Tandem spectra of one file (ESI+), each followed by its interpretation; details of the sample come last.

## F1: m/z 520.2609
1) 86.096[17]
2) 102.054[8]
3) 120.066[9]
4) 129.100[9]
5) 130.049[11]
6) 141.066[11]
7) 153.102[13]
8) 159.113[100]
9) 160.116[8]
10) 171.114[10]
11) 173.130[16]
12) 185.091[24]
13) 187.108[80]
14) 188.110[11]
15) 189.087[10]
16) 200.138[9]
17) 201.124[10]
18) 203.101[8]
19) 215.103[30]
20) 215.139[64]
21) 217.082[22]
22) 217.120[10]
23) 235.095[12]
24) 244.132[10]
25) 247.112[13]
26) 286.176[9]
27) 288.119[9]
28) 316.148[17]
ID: Low-mass fragments fit 159.113 C7H15N2O2+, 141.066 C6H9N2O2+, 120.066 C4H10NO3+, 86.096 C5H12N+. Possible markers: 86.096 (leucine or isoleucine immonium). Retention 3.3 min.

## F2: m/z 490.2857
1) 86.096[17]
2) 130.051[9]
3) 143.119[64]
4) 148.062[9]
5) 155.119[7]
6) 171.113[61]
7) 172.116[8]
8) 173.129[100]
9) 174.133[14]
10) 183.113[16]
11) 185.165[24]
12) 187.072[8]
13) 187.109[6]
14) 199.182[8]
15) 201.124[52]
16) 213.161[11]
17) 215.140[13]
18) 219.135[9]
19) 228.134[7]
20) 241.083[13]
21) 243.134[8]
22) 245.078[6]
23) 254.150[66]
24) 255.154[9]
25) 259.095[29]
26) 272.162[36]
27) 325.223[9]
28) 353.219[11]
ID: Low-mass fragments fit 148.062 C6H6N5+, 143.119 C7H15N2O+, 86.096 C5H12N+. Possible markers: 86.096 (leucine or isoleucine immonium). Retention 3.4 min.

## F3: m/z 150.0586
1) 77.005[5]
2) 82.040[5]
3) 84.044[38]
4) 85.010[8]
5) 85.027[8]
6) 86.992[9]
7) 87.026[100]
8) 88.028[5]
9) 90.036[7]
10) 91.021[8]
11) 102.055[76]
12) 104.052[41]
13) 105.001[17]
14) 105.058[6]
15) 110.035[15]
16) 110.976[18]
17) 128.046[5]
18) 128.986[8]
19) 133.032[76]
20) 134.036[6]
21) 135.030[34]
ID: [M+H]+ of C5H11NO2S; best candidate, uncertain: Methionine, CSCCC(N)C(=O)O. Likely class: Carboxylic acids and derivatives. Retention 0.9 min.
Annotated peaks: 133.032 C5H9O2S+ | 105.001 C3H5O2S+ | 104.052 C4H10NS+ | 102.055 C4H8NO2+ | 91.021 C3H7OS+ | 87.026 C4H7S+ | 85.027 C4H5O2+ | 85.010 C4H5S+ | 84.044 C4H6NO+ | 77.005 C2H5OS+
Ranked candidates for C5H11NO2S [M+H]+: Methionine, CSCCC(N)C(=O)O: 0.62 | not listed: 0.38

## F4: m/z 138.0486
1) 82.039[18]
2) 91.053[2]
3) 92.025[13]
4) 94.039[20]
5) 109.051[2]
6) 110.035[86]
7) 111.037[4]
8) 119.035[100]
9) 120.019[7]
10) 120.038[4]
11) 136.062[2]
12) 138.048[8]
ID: Unassigned. Retention 1.2 min.

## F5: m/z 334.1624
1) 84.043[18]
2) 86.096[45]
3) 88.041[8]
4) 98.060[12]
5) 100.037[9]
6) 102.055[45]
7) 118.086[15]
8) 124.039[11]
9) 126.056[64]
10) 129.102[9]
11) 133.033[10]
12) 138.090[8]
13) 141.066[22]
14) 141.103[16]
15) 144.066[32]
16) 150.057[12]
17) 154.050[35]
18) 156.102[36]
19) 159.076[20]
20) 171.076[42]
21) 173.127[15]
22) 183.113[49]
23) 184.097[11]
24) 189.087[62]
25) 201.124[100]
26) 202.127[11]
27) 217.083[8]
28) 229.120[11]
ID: C13H24N3O7+; most likely C13H23N3O7 as [M+H]+. No structure assigned. Retention 1.4 min.
Annotated peaks: 217.083 C8H13N2O5+ | 201.124 C9H17N2O3+ | 189.087 C7H13N2O4+ | 184.097 C9H14NO3+ | 183.113 C9H15N2O2+ | 173.127 C8H17N2O2+ | 171.076 C7H11N2O3+ | 159.076 C6H11N2O3+ | 156.102 C8H14NO2+ | 154.050 C7H8NO3+ | 144.066 C6H10NO3+ | 141.103 C7H13N2O+ | 141.066 C6H9N2O2+ | 129.102 C6H13N2O+ | 124.039 C6H6NO2+ | 118.086 C5H12NO2+ | 102.055 C4H8NO2+ | 98.060 C5H8NO+ | 86.096 C5H12N+

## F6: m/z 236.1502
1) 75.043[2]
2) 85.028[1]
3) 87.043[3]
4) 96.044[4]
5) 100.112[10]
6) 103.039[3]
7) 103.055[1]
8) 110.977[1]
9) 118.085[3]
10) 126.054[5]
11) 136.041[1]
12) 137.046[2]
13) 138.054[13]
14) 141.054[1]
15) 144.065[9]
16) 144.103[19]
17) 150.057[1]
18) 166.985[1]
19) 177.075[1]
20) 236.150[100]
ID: Low-mass fragments fit 103.039 C4H7O3+, 100.112 C6H14N+, 75.043 C3H7O2+. Retention 0.7 min.

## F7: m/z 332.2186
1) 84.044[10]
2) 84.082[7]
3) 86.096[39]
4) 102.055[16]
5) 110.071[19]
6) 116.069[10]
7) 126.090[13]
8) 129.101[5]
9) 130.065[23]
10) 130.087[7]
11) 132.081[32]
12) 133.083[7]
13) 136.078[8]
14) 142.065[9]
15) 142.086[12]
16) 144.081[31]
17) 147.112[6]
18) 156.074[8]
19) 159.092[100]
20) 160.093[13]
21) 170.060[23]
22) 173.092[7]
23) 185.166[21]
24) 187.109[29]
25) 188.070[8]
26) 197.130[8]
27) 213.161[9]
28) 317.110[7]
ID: Ion formula probably C15H30N3O5+. A better scan would help confirm this. Retention 3.2 min.
Annotated peaks: 173.092 C7H13N2O3+ | 170.060 C11H8NO+ | 159.092 C10H11N2+ | 147.112 C6H15N2O2+ | 144.081 C10H10N+ | 142.086 C7H12NO2+ | 142.065 C10H8N+ | 132.081 C9H10N+ | 130.087 C6H12NO2+ | 130.065 C9H8N+ | 129.101 C6H13N2O+ | 116.069 C5H10NO2+ | 110.071 C5H8N3+ | 102.055 C4H8NO2+ | 86.096 C5H12N+ | 84.044 C4H6NO+
Ranked candidates for C15H29N3O5 [M+H]+: Leu-Ile-Ser, CCC(C)C(NC(=O)C(N)CC(C)C)C(=O)NC(CO)C(=O)O: 0.07 | Leu-Val-Thr, CC(C)CC(N)C(=O)NC(C(=O)NC(C(=O)O)C(C)O)C(C)C: 0.05 | Ile-Leu-Ser, CCC(C)C(N)C(=O)NC(CC(C)C)C(=O)NC(CO)C(=O)O: 0.04 | Val-Leu-Thr, CC(C)CC(NC(=O)C(N)C(C)C)C(=O)NC(C(=O)O)C(C)O: 0.03 | not listed: 0.81

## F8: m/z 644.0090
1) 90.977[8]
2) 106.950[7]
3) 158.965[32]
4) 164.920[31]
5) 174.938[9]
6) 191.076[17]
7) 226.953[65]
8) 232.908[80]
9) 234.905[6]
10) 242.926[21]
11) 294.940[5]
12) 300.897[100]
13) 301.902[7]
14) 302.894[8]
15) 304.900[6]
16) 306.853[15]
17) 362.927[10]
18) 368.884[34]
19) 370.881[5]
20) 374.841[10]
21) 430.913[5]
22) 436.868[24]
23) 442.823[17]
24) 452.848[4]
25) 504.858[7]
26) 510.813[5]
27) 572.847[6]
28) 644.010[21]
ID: Reads as inorganic or metal-containing ion. Retention 0.6 min.

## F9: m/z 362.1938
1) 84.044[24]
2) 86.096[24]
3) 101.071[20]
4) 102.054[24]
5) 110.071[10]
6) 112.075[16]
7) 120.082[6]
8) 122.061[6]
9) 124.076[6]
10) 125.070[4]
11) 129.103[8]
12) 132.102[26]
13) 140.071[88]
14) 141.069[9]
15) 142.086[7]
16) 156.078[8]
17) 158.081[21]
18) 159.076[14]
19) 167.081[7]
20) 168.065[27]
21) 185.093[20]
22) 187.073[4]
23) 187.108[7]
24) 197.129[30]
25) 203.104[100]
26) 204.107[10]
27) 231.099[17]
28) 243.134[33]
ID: C15H28N3O7+; most likely C15H27N3O7 as [M+H]+. No structure assigned. Retention 3.4 min.
Annotated peaks: 243.134 C11H19N2O4+ | 197.129 C10H17N2O2+ | 187.108 C8H15N2O3+ | 185.093 C8H13N2O3+ | 168.065 C8H10NO3+ | 167.081 C8H11N2O2+ | 159.076 C6H11N2O3+ | 158.081 C7H12NO3+ | 142.086 C7H12NO2+ | 141.069 C11H9+ | 140.071 C7H10NO2+ | 132.102 C6H14NO2+ | 129.103 C6H13N2O+ | 125.070 C6H9N2O+ | 124.076 C7H10NO+ | 122.061 C7H8NO+ | 112.075 C6H10NO+ | 110.071 C5H8N3+ | 102.054 C4H8NO2+ | 101.071 C4H9N2O+ | 86.096 C5H12N+ | 84.044 C4H6NO+
Ranked candidates for C15H27N3O7 [M+H]+: Thr-Glu-Leu, CC(C)CC(NC(=O)C(CCC(=O)O)NC(=O)C(N)C(C)O)C(=O)O: 0.16 | Thr-Glu-Ile, CCC(C)C(NC(=O)C(CCC(=O)O)NC(=O)C(N)C(C)O)C(=O)O: 0.14 | not listed: 0.70

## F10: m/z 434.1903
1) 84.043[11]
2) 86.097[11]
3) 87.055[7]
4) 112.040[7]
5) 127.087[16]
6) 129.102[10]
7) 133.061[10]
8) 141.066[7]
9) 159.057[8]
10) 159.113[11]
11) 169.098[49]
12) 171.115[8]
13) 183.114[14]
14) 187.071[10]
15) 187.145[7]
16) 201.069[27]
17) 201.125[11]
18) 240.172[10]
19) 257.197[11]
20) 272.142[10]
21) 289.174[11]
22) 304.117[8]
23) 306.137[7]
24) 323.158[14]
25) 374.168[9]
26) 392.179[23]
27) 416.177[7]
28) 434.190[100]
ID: C17H32N5O4S2+; most likely C17H31N5O4S2 as [M+H]+. No structure assigned. A better scan would help confirm this. Retention 1.4 min.
Annotated peaks: 434.190 C17H32N5O4S2+ (precursor) | 416.177 C17H30N5O3S2+ | 392.179 C15H30N5O3S2+ | 374.168 C15H28N5O2S2+ | 306.137 C14H20N5OS+ | 272.142 C12H22N3O2S+ | 257.197 C12H25N4O2+ | 201.125 C12H15N3+• | 187.145 C9H19N2O2+ | 187.071 C7H11N2O4+ | 183.114 C9H15N2O2+ | 169.098 C8H13N2O2+ | 159.113 C7H15N2O2+ | 141.066 C6H9N2O2+ | 133.061 C4H9N2O3+ | 129.102 C6H13N2O+ | 127.087 C6H11N2O+ | 112.040 C5H6NO2+ | 87.055 C3H7N2O+ | 86.097 C5H12N+

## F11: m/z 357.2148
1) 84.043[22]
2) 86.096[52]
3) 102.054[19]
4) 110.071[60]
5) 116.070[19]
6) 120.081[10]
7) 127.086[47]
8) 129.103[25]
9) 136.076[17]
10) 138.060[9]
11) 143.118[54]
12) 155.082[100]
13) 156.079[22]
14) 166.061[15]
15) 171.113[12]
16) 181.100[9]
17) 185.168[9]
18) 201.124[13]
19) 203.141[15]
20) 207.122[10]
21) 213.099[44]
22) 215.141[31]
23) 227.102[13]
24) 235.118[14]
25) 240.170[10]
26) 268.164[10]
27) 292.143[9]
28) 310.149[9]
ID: Ion formula probably C16H29N4O5+. Retention 3.3 min.
Annotated peaks: 268.164 C13H22N3O3+ | 240.170 C12H22N3O2+ | 227.102 C10H15N2O4+ | 215.141 C13H17N3+• | 207.122 C9H19O5+ | 203.141 C12H17N3+• | 201.124 C9H17N2O3+ | 181.100 C14H13+ | 171.113 C8H15N2O2+ | 166.061 C7H8N3O2+ | 155.082 C7H11N2O2+ | 143.118 C7H15N2O+ | 136.076 C8H10NO+ | 127.086 C6H11N2O+ | 120.081 C8H10N+ | 116.070 C5H10NO2+ | 110.071 C5H8N3+ | 102.054 C4H8NO2+ | 86.096 C5H12N+
Ranked candidates for C16H28N4O5 [M+H]+: CC(C)CC(NC(=O)CNC(=O)C1CCCN1)C(=O)NC(C)C(=O)O (in silico): 0.06 | CCC(C)C(NC(=O)CNC(=O)C1CCCN1)C(=O)NC(C)C(=O)O (in silico): 0.04 | not listed: 0.90

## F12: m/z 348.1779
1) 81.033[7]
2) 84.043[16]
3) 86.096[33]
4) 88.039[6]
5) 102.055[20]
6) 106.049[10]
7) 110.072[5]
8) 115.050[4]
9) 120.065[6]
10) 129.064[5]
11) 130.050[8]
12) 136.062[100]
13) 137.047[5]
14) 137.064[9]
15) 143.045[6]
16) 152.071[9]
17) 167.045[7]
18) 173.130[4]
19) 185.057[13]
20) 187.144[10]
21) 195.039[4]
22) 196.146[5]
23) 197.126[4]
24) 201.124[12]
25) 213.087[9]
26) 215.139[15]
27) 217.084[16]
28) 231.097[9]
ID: Ion formula probably C14H26N3O7+. This spectrum alone may not be enough to confirm it. Retention 1.2 min.
Annotated peaks: 231.097 C9H15N2O5+ | 217.084 C11H11N3O2+• | 215.139 C10H19N2O3+ | 213.087 C9H13N2O4+ | 201.124 C9H17N2O3+ | 187.144 C9H19N2O2+ | 167.045 C7H7N2O3+ | 152.071 C8H10NO2+ | 143.045 C5H7N2O3+ | 136.062 C7H8N2O+• | 130.050 C5H8NO3+ | 120.065 C4H10NO3+ | 115.050 C4H7N2O2+ | 106.049 C3H8NO3+ | 102.055 C4H8NO2+ | 88.039 C3H6NO2+ | 86.096 C5H12N+ | 81.033 C5H5O+
Ranked candidates for C14H25N3O7 [M+H]+: Thr-Glu-Val, CC(C)C(NC(=O)C(CCC(=O)O)NC(=O)C(N)C(C)O)C(=O)O: 0.17 | not listed: 0.83

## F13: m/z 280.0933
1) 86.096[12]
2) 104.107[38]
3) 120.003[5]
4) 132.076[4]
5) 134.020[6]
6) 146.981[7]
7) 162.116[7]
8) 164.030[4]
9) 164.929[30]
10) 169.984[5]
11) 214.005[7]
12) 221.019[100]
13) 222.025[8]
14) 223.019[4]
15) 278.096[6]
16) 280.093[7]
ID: [M+Na]+ of C8H20NO6P; best candidate, uncertain: Glycero-3-phosphocholine, C[N+](C)(C)CCOP(=O)([O-])OCC(O)CO. A better scan would help confirm this. Retention 0.7 min.
Annotated peaks: 280.093 C8H20NNaO6P+ (precursor) | 221.019 C5H11NaO6P+ | 146.981 C2H5NaO4P+ | 104.107 C5H14NO+ | 86.096 C5H12N+
Ranked candidates for C8H20NO6P [M+Na]+: Glycero-3-phosphocholine, C[N+](C)(C)CCOP(=O)([O-])OCC(O)CO: 0.54 | beta-glycerylphosphocholine, C[N+](C)(C)CCOP(=O)([O-])OC(CO)CO: 0.16 | not listed: 0.30

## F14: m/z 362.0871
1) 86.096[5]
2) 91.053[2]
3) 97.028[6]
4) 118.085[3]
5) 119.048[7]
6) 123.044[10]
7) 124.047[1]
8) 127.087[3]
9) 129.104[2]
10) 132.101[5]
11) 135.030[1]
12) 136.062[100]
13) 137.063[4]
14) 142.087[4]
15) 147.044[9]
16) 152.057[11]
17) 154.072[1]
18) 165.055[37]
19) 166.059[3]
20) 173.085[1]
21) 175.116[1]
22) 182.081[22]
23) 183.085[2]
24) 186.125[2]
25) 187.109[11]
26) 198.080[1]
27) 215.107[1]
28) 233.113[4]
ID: C11H17N5O7P+; most likely C11H16N5O7P as [M+H]+. No structure assigned. Retention 1.1 min.
Annotated peaks: 182.081 C9H12NO3+ | 152.057 C5H6N5O+ | 132.101 C6H14NO2+ | 97.028 C5H5O2+ | 86.096 C5H12N+
Ranked candidates for C11H16N5O7P [M+H]+: COP(=O)(O)OCC1OC(n2cnc3c(N)ncnc32)C(O)C1O: 0.29 | 2'-O-methyladenosine 5'-monophosphate, COC1C(O)C(COP(=O)(O)O)OC1n1cnc2c(N)ncnc21: 0.08 | not listed: 0.63

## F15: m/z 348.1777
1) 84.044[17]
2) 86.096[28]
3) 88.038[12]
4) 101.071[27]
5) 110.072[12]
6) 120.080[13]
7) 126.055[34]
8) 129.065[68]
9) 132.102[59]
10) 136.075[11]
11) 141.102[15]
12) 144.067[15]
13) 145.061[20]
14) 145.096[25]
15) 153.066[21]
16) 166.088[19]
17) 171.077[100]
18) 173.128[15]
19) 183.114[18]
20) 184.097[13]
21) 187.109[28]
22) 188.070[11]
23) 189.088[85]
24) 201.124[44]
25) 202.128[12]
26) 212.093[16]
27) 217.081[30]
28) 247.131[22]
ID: C14H26N3O7+; most likely C14H25N3O7 as [M+H]+. No structure assigned. Retention 3.2 min.
Annotated peaks: 247.131 C13H17N3O2+• | 217.081 C8H13N2O5+ | 201.124 C9H17N2O3+ | 189.088 C7H13N2O4+ | 188.070 C11H10NO2+ | 184.097 C9H14NO3+ | 173.128 C8H17N2O2+ | 153.066 C7H9N2O2+ | 145.096 C6H13N2O2+ | 145.061 C5H9N2O3+ | 141.102 C7H13N2O+ | 136.075 C8H10NO+ | 132.102 C6H14NO2+ | 129.065 C5H9N2O2+ | 126.055 C6H8NO2+ | 120.080 C8H10N+ | 110.072 C5H8N3+ | 101.071 C4H9N2O+ | 86.096 C5H12N+ | 84.044 C4H6NO+

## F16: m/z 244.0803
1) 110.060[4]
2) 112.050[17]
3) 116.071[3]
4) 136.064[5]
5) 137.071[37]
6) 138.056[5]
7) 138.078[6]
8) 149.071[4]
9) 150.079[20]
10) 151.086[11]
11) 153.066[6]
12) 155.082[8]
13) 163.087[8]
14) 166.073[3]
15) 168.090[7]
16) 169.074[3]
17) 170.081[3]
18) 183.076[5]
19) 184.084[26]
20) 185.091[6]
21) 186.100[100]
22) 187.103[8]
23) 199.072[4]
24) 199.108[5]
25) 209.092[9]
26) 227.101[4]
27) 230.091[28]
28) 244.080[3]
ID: Low-mass fragments fit 137.071 C7H9N2O+, 112.050 C4H6N3O+. Retention 0.7 min.

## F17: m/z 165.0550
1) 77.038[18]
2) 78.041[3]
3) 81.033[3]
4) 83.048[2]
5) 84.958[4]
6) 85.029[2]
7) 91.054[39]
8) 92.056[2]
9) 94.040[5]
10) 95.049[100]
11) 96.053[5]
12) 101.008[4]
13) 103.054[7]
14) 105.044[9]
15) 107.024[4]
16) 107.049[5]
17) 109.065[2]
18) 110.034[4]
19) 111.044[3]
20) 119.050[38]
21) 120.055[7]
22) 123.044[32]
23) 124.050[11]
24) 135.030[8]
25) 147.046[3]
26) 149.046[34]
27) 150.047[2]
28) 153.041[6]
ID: Ion formula probably C9H9O3+. A better scan would help confirm this. Retention 1.0 min.
Annotated peaks: 123.044 C7H7O2+ | 119.050 C8H7O+ | 107.049 C7H7O+ | 103.054 C8H7+ | 95.049 C6H7O+ | 91.054 C7H7+ | 77.038 C6H5+

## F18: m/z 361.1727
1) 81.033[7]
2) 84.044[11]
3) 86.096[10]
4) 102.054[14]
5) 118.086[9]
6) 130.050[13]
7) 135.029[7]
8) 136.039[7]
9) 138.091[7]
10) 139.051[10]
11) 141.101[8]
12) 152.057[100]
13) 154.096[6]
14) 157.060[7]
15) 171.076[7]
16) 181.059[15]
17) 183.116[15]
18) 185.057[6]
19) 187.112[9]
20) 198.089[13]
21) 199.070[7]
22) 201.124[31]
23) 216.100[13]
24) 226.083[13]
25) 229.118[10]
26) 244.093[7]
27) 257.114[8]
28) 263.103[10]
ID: C14H25N4O7+; most likely C14H24N4O7 as [M+H]+. No structure assigned. A better scan would help confirm this. Retention 1.3 min.
Annotated peaks: 263.103 C13H15N2O4+ | 257.114 C11H17N2O5+ | 244.093 C9H14N3O5+ | 229.118 C10H17N2O4+ | 226.083 C9H12N3O4+ | 201.124 C9H17N2O3+ | 198.089 C10H14O4+• | 171.076 C7H11N2O3+ | 157.060 C6H9N2O3+ | 152.057 C7H8N2O2+• | 139.051 C6H7N2O2+ | 138.091 C8H12NO+ | 136.039 C7H6NO2+ | 130.050 C5H8NO3+ | 118.086 C5H12NO2+ | 102.054 C4H8NO2+ | 86.096 C5H12N+ | 84.044 C4H6NO+ | 81.033 C5H5O+

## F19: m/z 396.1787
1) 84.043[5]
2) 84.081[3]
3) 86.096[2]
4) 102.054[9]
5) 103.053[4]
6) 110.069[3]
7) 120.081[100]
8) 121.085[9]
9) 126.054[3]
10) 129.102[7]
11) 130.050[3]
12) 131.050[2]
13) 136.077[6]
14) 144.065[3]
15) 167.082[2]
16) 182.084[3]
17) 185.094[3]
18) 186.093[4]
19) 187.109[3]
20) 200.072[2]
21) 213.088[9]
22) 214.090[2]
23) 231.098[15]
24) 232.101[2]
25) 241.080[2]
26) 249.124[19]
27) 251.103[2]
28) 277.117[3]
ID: [M+H]+ of C18H25N3O7; a weak lead is Phe-Glu-Thr, CC(O)C(NC(=O)C(CCC(=O)O)NC(=O)C(N)Cc1ccccc1)C(=O)O or something close to it. Retention 3.4 min.
Annotated peaks: 249.124 C13H17N2O3+ | 231.098 C9H15N2O5+ | 129.102 C6H13N2O+ | 120.081 C8H10N+ | 102.054 C4H8NO2+ | 84.043 C4H6NO+
Ranked candidates for C18H25N3O7 [M+H]+: Phe-Glu-Thr, CC(O)C(NC(=O)C(CCC(=O)O)NC(=O)C(N)Cc1ccccc1)C(=O)O: 0.40 | Glu-Phe-Thr, CC(O)C(NC(=O)C(Cc1ccccc1)NC(=O)C(N)CCC(=O)O)C(=O)O: 0.20 | not listed: 0.40

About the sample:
Organism: Kyphosus vaigiensis
Acquired on: maXis
Preparation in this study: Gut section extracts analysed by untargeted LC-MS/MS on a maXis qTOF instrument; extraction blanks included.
This injection: setting: farmed; treatment: mixed Sargassum and Gracilaria diet; material: gut (foregut or midgut)
Dataset: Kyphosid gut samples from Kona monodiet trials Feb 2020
